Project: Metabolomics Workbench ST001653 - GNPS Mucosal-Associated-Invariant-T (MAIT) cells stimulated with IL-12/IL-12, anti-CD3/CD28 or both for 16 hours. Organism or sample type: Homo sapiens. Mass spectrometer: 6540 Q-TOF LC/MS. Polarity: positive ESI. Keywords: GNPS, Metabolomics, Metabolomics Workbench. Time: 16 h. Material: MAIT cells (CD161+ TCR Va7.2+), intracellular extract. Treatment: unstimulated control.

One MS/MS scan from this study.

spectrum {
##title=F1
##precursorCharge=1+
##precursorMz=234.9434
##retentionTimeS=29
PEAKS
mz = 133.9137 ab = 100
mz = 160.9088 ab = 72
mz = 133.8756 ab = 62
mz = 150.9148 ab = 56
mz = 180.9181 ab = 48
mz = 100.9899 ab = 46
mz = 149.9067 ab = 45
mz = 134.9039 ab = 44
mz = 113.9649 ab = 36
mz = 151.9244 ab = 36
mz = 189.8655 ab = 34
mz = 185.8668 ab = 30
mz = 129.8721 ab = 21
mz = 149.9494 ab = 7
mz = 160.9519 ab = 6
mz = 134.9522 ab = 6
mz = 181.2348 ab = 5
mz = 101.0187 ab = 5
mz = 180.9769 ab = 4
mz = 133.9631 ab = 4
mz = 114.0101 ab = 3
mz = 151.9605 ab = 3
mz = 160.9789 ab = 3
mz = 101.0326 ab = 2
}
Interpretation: Likely inorganic or metal-containing ion.
